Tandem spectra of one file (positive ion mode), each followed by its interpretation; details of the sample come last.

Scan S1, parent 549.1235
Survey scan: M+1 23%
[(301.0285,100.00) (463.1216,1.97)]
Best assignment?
Tentatively Luteolin 4'-methyl ether 7-(6''-malonylglucoside), COc1ccc(-c2cc(=O)c3c(O)cc(OC4OC(COC(=O)CC(=O)O)C(O)C(O)C4O)cc3o2)cc1O or a related isomer (C25H24O14, [M+H]+). Class: Flavonoids. This scan alone may not settle the call. (p = 0.51). RT = 52.1 min Collision energy 35.
Candidates, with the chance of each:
Luteolin 4'-methyl ether 7-(6''-malonylglucoside), COc1ccc(-c2cc(=O)c3c(O)cc(OC4OC(COC(=O)CC(=O)O)C(O)C(O)C4O)cc3o2)cc1O as [M+H]+, p=16%
Chrysoeriol 7-O-(6''-malonyl-glucoside), COc1cc(-c2cc(=O)c3c(O)cc(OC4OC(COC(=O)CC(=O)O)C(O)C(O)C4O)cc3o2)ccc1O as [M+H]+, p=5%
Peonidin 3-(6''-malonyl-glucoside), COc1cc(-c2[o+]c3cc(O)cc(O)c3cc2OC2OC(COC(=O)CC(=O)O)C(O)C(O)C2O)ccc1O as [M]+, p=4%
not listed, p=75%

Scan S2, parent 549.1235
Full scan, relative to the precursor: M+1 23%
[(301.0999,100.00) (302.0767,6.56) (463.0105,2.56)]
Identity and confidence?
Tentatively Luteolin 4'-methyl ether 7-(6''-malonylglucoside), COc1ccc(-c2cc(=O)c3c(O)cc(OC4OC(COC(=O)CC(=O)O)C(O)C(O)C4O)cc3o2)cc1O or a related isomer (C25H24O14, [M+H]+). Class: Flavonoids. This scan alone may not settle the call. (p = 0.51). RT = 52.1 min Collision energy 35.
Candidates, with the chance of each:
Luteolin 4'-methyl ether 7-(6''-malonylglucoside), COc1ccc(-c2cc(=O)c3c(O)cc(OC4OC(COC(=O)CC(=O)O)C(O)C(O)C4O)cc3o2)cc1O as [M+H]+, p=16%
Chrysoeriol 7-O-(6''-malonyl-glucoside), COc1cc(-c2cc(=O)c3c(O)cc(OC4OC(COC(=O)CC(=O)O)C(O)C(O)C4O)cc3o2)ccc1O as [M+H]+, p=5%
Peonidin 3-(6''-malonyl-glucoside), COc1cc(-c2[o+]c3cc(O)cc(O)c3cc2OC2OC(COC(=O)CC(=O)O)C(O)C(O)C2O)ccc1O as [M]+, p=4%
not listed, p=75%

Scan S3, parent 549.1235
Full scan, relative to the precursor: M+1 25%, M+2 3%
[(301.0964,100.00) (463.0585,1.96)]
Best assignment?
Composition C25H25O14+; not identified further. This scan alone may not settle the call. Some main peaks are unassigned, so the spectrum may be mixed. RT = 52.1 min Collision energy 35.

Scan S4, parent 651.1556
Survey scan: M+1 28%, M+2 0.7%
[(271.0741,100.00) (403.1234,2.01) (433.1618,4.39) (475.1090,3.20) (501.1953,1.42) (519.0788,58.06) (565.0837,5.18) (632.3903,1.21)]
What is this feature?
Composition C29H31O17+; not identified further. This scan alone may not settle the call. RT = 52.1 min Collision energy 35.

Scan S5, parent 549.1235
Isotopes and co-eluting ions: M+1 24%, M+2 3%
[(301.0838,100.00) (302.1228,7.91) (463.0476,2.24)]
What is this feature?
Composition C25H25O14+; not identified further. This scan alone may not settle the call. RT = 52.1 min Collision energy 35.

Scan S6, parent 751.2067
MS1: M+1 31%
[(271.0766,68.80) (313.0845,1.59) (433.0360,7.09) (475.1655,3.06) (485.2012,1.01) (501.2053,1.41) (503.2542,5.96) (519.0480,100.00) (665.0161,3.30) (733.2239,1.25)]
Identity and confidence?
Tentative formulas, best first: C28H40N4O18P+ (91% of fragment height). RT = 52.2 min Collision energy 35.

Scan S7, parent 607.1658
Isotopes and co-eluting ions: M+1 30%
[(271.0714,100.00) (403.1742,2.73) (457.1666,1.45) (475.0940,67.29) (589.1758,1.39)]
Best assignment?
Composition C28H31O15+; not identified further. This scan alone may not settle the call. Some main peaks are unassigned, so the spectrum may be mixed. RT = 52.3 min Collision energy 35.

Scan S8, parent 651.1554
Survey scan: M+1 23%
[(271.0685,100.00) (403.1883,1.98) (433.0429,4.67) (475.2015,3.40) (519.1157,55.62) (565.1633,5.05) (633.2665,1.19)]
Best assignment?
Losses from the precursor: C5H8O4 to 519.1157. Composition C29H31O17+; not identified further. This scan alone may not settle the call. RT = 52.5 min Collision energy 35.

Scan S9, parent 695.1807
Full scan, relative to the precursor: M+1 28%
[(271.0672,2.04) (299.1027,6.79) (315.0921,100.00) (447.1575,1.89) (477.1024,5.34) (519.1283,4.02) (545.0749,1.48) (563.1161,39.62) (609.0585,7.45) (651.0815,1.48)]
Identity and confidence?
Composition C31H35O18+; not identified further. This scan alone may not settle the call. (p = 0.96). RT = 52.5 min Collision energy 35.

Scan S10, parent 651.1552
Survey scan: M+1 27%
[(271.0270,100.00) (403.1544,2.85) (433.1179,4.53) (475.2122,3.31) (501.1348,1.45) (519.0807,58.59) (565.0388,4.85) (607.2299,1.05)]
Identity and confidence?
Composition C29H31O17+; not identified further. This scan alone may not settle the call. RT = 53.0 min Collision energy 35.

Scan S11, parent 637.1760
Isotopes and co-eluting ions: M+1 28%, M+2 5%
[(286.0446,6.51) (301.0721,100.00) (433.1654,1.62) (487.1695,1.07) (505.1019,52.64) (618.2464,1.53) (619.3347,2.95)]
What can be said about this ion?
Ion formula probably C29H33O16+. (p = 0.89). RT = 53.0 min Collision energy 35.
Candidates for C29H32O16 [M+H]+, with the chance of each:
COc1ccc(-c2cc(=O)c3c(O)cc(OC4OC(COC(C)=O)C(O)C(O)C4OC4OCC(O)(CO)C4O)cc3o2)cc1O, p=10%
COc1cc(-c2cc(=O)c3c(O)cc(OC4OC(COC(C)=O)C(O)C(O)C4OC4OCC(O)(CO)C4O)cc3o2)ccc1O, p=9%
COc1ccc(-c2cc(=O)c3c(OC4OCC(O)(CO)C4O)cc(OC4OC(COC(C)=O)C(O)C(O)C4O)cc3o2)cc1O, p=5%
not listed, p=76%

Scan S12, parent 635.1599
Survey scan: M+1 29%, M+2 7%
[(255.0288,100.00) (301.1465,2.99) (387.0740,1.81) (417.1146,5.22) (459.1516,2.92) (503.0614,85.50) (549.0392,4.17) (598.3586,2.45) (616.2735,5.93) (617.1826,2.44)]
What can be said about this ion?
Likely formula C29H30O16 ([M+H]+, ion C29H31O16+). This scan alone may not settle the call. (p = 0.87). RT = 53.4 min Collision energy 35.

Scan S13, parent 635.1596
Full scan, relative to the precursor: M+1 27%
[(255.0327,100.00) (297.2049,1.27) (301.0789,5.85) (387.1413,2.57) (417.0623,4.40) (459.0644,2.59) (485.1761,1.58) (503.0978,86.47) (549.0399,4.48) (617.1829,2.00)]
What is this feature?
Composition C29H31O16+; not identified further. This scan alone may not settle the call. RT = 53.8 min Collision energy 35.

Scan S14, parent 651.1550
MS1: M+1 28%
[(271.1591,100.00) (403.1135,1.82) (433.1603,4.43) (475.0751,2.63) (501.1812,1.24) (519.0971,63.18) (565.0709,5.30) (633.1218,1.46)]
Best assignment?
Composition C29H31O17+; not identified further. This scan alone may not settle the call. Some main peaks are unassigned, so the spectrum may be mixed. RT = 53.8 min Collision energy 35.

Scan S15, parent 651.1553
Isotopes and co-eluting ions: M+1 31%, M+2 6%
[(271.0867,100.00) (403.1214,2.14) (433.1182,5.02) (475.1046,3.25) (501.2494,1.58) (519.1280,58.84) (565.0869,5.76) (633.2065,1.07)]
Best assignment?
Composition C29H31O17+; not identified further. This scan alone may not settle the call. Some main peaks are unassigned, so the spectrum may be mixed. RT = 54.2 min Collision energy 35.

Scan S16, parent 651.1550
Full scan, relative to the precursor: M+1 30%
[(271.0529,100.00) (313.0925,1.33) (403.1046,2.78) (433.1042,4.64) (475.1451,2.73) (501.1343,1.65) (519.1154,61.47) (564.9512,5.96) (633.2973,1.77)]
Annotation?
Composition C29H31O17+; not identified further. This scan alone may not settle the call. RT = 54.7 min Collision energy 35.

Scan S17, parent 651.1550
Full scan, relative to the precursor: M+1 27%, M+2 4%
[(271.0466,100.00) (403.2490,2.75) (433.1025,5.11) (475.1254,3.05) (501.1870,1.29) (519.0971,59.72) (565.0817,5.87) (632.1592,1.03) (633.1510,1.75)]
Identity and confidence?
Composition C29H31O17+; not identified further. This scan alone may not settle the call. RT = 55.1 min Collision energy 35.

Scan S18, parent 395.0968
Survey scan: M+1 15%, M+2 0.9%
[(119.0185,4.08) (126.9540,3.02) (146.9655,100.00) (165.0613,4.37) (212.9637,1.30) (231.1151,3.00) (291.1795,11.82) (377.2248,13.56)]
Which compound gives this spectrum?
Composition C18H19O10+; not identified further. This scan alone may not settle the call. Some main peaks are unassigned, so the spectrum may be mixed. RT = 55.9 min Collision energy 35.

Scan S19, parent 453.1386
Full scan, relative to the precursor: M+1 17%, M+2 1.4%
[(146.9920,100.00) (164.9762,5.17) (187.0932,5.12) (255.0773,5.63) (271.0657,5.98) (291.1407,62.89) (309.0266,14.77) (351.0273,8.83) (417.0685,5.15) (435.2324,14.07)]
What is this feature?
Composition C21H25O11+; not identified further. This scan alone may not settle the call. (p = 0.97). RT = 56.6 min Collision energy 35.

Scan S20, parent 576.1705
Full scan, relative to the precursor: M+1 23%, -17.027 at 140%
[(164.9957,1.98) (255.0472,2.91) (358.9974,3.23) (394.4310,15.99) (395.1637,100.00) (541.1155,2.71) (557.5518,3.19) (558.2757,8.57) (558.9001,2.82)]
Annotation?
Ion formula probably C27H30NO13+. Another ion of the same compound would help confirm this. Some main peaks are unassigned, so the spectrum may be mixed. RT = 56.9 min Collision energy 35.

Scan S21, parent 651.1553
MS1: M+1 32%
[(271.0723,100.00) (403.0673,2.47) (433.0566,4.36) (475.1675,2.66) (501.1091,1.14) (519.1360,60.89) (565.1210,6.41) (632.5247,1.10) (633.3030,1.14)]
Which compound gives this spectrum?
Composition C29H31O17+; not identified further. This scan alone may not settle the call. Some main peaks are unassigned, so the spectrum may be mixed. RT = 57.3 min Collision energy 35.

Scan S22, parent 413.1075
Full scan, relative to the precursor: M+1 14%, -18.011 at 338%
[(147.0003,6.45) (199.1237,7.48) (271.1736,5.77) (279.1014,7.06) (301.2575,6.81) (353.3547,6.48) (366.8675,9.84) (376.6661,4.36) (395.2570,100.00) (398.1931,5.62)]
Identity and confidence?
Ion formula probably C18H21O11+. Another ion of the same compound would help confirm this. Some main peaks are unassigned, so the spectrum may be mixed. RT = 57.5 min Collision energy 35.

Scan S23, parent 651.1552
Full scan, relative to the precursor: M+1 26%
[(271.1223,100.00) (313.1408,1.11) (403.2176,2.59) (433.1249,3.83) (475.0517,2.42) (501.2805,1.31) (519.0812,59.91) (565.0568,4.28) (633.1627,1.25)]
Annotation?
Composition C29H31O17+; not identified further. This scan alone may not settle the call. Some main peaks are unassigned, so the spectrum may be mixed. RT = 59.1 min Collision energy 35.

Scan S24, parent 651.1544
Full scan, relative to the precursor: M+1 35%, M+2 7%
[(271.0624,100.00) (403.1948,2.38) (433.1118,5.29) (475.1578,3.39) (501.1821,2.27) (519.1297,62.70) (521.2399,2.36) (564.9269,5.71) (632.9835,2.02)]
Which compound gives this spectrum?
Composition C29H31O17+; not identified further. This scan alone may not settle the call. RT = 59.5 min Collision energy 35.

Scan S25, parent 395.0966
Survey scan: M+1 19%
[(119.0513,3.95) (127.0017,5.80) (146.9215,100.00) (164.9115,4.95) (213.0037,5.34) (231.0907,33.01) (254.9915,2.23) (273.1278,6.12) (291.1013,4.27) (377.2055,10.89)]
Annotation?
Composition C18H19O10+; not identified further. This scan alone may not settle the call. Some main peaks are unassigned, so the spectrum may be mixed. RT = 59.8 min Collision energy 35.

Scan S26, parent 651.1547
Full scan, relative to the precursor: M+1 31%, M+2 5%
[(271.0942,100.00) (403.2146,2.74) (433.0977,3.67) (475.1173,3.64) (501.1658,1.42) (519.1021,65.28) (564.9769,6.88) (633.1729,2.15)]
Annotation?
Composition C29H31O17+; not identified further. This scan alone may not settle the call. RT = 60.0 min Collision energy 35.

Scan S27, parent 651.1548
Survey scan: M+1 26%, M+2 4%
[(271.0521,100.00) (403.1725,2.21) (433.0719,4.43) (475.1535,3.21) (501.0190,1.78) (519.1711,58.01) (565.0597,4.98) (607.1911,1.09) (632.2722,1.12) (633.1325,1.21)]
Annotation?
Composition C29H31O17+; not identified further. This scan alone may not settle the call. RT = 60.3 min Collision energy 35.

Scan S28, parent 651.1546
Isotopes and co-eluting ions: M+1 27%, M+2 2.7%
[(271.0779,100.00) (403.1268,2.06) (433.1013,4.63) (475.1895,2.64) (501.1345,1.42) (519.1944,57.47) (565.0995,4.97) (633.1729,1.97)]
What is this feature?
Composition C29H31O17+; not identified further. This scan alone may not settle the call. RT = 60.7 min Collision energy 35.

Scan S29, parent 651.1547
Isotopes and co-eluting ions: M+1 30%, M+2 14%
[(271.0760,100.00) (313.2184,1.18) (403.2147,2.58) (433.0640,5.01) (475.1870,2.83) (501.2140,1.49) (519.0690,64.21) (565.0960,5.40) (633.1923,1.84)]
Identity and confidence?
Composition C29H31O17+; not identified further. This scan alone may not settle the call. (p = 0.98). RT = 61.2 min Collision energy 35.

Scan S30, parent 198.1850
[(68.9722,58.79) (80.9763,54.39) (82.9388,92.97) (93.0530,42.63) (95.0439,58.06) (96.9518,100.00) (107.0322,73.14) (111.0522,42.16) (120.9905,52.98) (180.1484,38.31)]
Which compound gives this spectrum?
Ion formula probably C12H24NO+. Some main peaks are unassigned, so the spectrum may be mixed. RT = 61.4 min Collision energy 35.

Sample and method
Listed for the study as a whole: Petroselinum crispum, blank sample
Mass spectrometer: LTQ-FT (Thermo Fisher Scientific)
This injection: treatment: greenhouse grown, 34S labeled; tissue: shoot; cultivar: Paramount; organism: Petroselinum crispum
Project: LC-MS analysis of parsley
